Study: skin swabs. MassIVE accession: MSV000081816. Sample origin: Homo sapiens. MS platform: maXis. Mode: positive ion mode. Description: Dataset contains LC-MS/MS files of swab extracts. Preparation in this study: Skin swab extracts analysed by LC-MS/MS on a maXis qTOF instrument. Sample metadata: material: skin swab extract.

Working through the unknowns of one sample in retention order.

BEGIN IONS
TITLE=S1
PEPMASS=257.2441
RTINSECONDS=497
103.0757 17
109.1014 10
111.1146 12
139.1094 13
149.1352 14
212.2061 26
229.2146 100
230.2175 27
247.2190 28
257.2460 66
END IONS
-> [M+H]+ of C16H32O2; a weak lead is Ethyl myristate, CCCCCCCCCCCCCC(=O)OCC or something close to it. Likely class: Fatty Acyls. This scan alone may not settle the call.
Peaks:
257.2460 precursor
229.2146 C14H29O2+ loss of C2H4
109.1014 C8H13+
103.0757 C5H11O2+
Candidates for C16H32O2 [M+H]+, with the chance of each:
Ethyl myristate, CCCCCCCCCCCCCC(=O)OCC: 63%
not listed: 37%

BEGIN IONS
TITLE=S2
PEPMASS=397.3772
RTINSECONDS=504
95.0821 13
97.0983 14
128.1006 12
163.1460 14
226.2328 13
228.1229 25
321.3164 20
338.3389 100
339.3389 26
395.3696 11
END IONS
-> Tentative formulas, best first: C24H49N2O2+ 0.73. Top candidate: [M+H]+ of C24H48N2O2. Assuming C24H49N2O2+: peaks explained: 339.3389 C21H43N2O+, 338.3389 C22H44NO+, 321.3164 C22H41O+, 163.1460 C12H19+.

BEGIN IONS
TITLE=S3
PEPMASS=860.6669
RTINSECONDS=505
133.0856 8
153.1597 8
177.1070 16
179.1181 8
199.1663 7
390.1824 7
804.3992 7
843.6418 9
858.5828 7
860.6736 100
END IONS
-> Mass differences fit NH3 to 843.6418.

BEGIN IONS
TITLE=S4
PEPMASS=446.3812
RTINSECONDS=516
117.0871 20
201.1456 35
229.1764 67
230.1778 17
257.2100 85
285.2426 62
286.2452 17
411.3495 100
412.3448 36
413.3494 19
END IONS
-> Best ion formula, uncertain: C25H52NO5+.
Peaks:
412.3448 C24H46NO4+ loss of CH6O
411.3495 C25H47O4+ loss of H2O + NH3
285.2426 C17H33O3+
257.2100 C15H29O3+

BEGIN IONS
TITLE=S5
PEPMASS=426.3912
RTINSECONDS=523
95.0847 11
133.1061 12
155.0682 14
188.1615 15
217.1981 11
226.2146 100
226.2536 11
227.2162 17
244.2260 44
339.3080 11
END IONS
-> Tentative formulas, best first: C26H52NO3+ 0.40.

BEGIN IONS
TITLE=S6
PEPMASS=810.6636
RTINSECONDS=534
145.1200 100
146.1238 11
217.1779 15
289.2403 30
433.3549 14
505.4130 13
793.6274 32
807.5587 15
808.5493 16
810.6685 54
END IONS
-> Best ion formula, uncertain: C44H92NO11+.

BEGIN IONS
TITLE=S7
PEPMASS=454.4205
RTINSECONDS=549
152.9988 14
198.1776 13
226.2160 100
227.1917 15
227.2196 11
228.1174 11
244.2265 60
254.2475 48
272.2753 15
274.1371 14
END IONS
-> Tentative formulas, best first: C28H56NO3+ 0.29.

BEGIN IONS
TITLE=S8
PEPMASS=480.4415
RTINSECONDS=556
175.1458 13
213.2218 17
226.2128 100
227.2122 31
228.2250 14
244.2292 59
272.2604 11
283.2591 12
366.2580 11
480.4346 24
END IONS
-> Best ion formula, uncertain: C30H58NO3+. Much of the strong signal is not assigned to this ion.
